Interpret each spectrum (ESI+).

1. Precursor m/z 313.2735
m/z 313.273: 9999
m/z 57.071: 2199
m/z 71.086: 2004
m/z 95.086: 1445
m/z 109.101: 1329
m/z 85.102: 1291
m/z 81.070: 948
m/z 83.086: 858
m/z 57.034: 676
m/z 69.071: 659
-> Probably MG 16:0, C19H38O4, as [M+H-H2O]+. Estimated probability 0.82. RT = 9.7 min.
Peaks: 313.273 = precursor | 109.101 = C8H13+ | 95.086 = C7H11+ | 85.102 = C6H13+ | 83.086 = C6H11+ | 81.070 = C6H9+ | 71.086 = C5H11+ | 69.071 = C5H9+ | 57.071 = C4H9+ | 57.034 = C3H5O+

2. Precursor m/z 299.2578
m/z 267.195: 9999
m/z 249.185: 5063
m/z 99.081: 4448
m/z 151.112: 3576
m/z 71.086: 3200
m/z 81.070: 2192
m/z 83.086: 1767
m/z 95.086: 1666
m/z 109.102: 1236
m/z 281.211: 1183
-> C18H35O3+; most likely C18H34O3 as [M+H]+. No structure assigned. Estimated probability 0.77. RT = 9.7 min.
Peaks: 151.112 = C10H15O+ | 109.102 = C8H13+ | 99.081 = C6H11O+ | 95.086 = C7H11+ | 83.086 = C6H11+ | 81.070 = C6H9+ | 71.086 = C5H11+

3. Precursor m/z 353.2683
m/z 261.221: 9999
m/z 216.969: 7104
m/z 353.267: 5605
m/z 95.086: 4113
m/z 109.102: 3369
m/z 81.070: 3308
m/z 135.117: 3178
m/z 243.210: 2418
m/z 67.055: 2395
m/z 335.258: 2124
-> A weak lead: MG 18:3, C21H36O4, [M+H]+. Estimated probability 0.57. RT = 9.8 min.
Peaks: 353.267 = precursor | 335.258 = C21H35O3+ loss of H2O | 261.221 = C18H29O+ loss of C3H8O3 | 135.117 = C10H15+ | 109.102 = C8H13+ | 95.086 = C7H11+ | 81.070 = C6H9+ | 67.055 = C5H7+

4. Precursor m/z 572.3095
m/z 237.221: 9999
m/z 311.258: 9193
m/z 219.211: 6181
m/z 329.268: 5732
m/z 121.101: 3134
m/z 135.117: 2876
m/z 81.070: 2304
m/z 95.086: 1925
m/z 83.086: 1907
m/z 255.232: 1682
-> Probably SQMG 16:1, C25H46O11S, as [M+NH4]+. Estimated probability 0.78. RT = 9.8 min.
Peaks: 329.268 = C19H37O4+ | 311.258 = C19H35O3+ | 255.232 = C16H31O2+ | 237.221 = C16H29O+ | 219.211 = C16H27+ | 135.117 = C10H15+ | 121.101 = C9H13+ | 95.086 = C7H11+ | 83.086 = C6H11+ | 81.070 = C6H9+

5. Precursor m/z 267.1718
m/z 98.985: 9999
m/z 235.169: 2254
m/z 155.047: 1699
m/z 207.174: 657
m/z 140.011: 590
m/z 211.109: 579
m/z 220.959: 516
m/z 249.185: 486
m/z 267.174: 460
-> [M+H]+ of C12H27O4P; best candidate, uncertain: Tributyl phosphate, CCCCOP(=O)(OCCCC)OCCCC. Class: Organic phosphoric acids and derivatives. Estimated probability 0.57. RT = 9.8 min.
Peaks: 267.174 = precursor | 211.109 = C8H20O4P+ loss of C4H8 | 155.047 = C4H12O4P+ | 98.985 = H4O4P+
Chance of each structure for C12H27O4P [M+H]+: Tributyl phosphate, CCCCOP(=O)(OCCCC)OCCCC: 0.57 | Triisobutyl phosphate, CC(C)COP(=O)(OCC(C)C)OCC(C)C: 0.05 | other: 0.38

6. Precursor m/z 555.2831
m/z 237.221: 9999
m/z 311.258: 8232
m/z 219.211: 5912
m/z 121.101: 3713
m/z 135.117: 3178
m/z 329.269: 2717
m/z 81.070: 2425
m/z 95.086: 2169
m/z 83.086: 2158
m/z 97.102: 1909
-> C25H47O11S+; most likely C25H46O11S as [M+H]+. No structure assigned. Class: Glycerolipids. Estimated probability 0.87. RT = 9.9 min.
Peaks: 329.269 = C19H37O4+ | 311.258 = C19H35O3+ | 237.221 = C16H29O+ | 219.211 = C16H27+ | 135.117 = C10H15+ | 121.101 = C9H13+ | 97.102 = C7H13+ | 95.086 = C7H11+ | 83.086 = C6H11+ | 81.070 = C6H9+

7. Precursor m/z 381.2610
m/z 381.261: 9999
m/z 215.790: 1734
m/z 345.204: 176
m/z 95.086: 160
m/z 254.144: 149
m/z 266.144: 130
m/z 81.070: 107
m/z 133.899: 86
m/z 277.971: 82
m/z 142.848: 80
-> Tentative composition C20H38NaO5+. This ion alone may not settle the call. RT = 9.9 min

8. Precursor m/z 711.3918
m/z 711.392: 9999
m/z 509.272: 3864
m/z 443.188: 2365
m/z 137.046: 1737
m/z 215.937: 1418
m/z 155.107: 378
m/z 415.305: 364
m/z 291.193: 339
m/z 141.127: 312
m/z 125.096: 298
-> C35H60NaO13+; most likely C35H60O13 as [M+Na]+. No structure assigned. A better scan would help confirm this. Estimated probability 0.87. RT = 9.9 min.
Peaks: 711.392 = precursor | 509.272 = C25H42NaO9+ | 443.188 = C19H32NaO10+ | 415.305 = C21H44NaO6+ | 291.193 = C16H28NaO3+ | 155.107 = C9H15O2+ | 141.127 = C9H17O+ | 125.096 = C8H13O+

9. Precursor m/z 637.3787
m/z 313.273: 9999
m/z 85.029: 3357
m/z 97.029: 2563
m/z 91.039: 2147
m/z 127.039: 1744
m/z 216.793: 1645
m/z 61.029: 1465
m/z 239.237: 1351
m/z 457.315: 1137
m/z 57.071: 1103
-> Tentative composition C31H57O13+. RT = 9.9 min.
Peaks: 457.315 = C25H45O7+ | 313.273 = C19H37O3+ | 239.237 = C16H31O+ | 127.039 = C6H7O3+ | 97.029 = C5H5O2+ | 91.039 = C3H7O3+ | 85.029 = C4H5O2+ | 61.029 = C2H5O2+ | 57.071 = C4H9+

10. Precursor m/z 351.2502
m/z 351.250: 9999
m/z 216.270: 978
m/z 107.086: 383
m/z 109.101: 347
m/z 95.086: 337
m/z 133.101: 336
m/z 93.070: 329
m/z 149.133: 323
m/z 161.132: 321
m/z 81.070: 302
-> Ion formula C19H36NaO4+; adduct and structure open. Class: Glycerolipids. This ion alone may not settle the call. Estimated probability 0.98. RT = 9.9 min.
Peaks: 351.250 = precursor | 161.132 = C12H17+ | 149.133 = C11H17+ | 133.101 = C10H13+ | 109.101 = C8H13+ | 107.086 = C8H11+ | 95.086 = C7H11+ | 93.070 = C7H9+ | 81.070 = C6H9+

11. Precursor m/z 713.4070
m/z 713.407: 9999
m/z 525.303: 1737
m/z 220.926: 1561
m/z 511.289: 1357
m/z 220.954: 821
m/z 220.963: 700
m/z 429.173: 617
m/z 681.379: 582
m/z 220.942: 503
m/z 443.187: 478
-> C35H62NaO13+; most likely C35H62O13 as [M+Na]+. No structure assigned. A better scan would help confirm this. Estimated probability 0.77. RT = 10.0 min.
Peaks: 713.407 = precursor | 525.303 = C26H46NaO9+ | 511.289 = C25H44NaO9+ | 429.173 = C18H30NaO10+ | 220.954 = C3H2NaO10+ | 220.942 = CHO13+

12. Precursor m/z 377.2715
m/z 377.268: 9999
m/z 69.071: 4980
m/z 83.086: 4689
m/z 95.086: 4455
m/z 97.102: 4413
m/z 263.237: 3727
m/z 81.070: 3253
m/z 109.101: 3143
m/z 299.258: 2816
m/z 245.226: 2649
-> Small ions: 109.101 C8H13+, 97.102 C7H13+, 95.086 C7H11+, 83.086 C6H11+, 81.070 C6H9+. RT = 10.0 min

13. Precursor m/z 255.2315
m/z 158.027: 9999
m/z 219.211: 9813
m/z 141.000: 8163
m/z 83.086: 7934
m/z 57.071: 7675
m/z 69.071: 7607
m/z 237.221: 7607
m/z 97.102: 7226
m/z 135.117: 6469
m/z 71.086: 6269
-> Ion formula C16H31O2+; adduct and structure open. Class: Fatty Acyls. Estimated probability 1.00. RT = 10.0 min.
Peaks: 237.221 = C16H29O+ loss of H2O | 219.211 = C16H27+ loss of 2 H2O | 135.117 = C10H15+ | 97.102 = C7H13+ | 83.086 = C6H11+ | 71.086 = C5H11+ | 69.071 = C5H9+ | 57.071 = C4H9+

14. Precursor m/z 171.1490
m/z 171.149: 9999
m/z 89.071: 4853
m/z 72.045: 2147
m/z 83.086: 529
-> C9H19N2O+; most likely C9H18N2O as [M+H]+. No structure assigned. Estimated probability 0.89. RT = 10.1 min.
Peaks: 171.149 = precursor | 89.071 = C3H9N2O+ loss of C6H10 | 83.086 = C6H11+ loss of C3H8N2O | 72.045 = C3H6NO+ loss of C6H13N
Chance of each structure for C9H18N2O [M+H]+: 3-Cyclohexyl-1,1-dimethylurea, CN(C)C(=O)NC1CCCCC1: 0.28 | other: 0.72

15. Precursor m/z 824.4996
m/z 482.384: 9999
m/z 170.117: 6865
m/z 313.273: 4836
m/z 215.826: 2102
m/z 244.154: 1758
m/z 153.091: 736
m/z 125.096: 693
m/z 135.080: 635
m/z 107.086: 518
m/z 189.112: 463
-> C40H74NO16+; most likely C40H73NO16 as [M+H]+. No structure assigned. Estimated probability 0.84. RT = 10.1 min.
Peaks: 482.384 = C28H52NO5+ | 313.273 = C19H37O3+ | 244.154 = C12H22NO4+ | 189.112 = C9H17O4+ | 170.117 = C9H16NO2+ | 153.091 = C9H13O2+ | 135.080 = C9H11O+ | 125.096 = C8H13O+ | 107.086 = C8H11+

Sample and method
Source given for the study: environmental samples
Study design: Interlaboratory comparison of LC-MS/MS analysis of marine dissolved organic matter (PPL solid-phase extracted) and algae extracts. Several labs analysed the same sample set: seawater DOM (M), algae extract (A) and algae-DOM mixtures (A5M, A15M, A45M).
Method: laboratory 8
Extract: PPL solid-phase extraction
Material: algae extract
Dataset: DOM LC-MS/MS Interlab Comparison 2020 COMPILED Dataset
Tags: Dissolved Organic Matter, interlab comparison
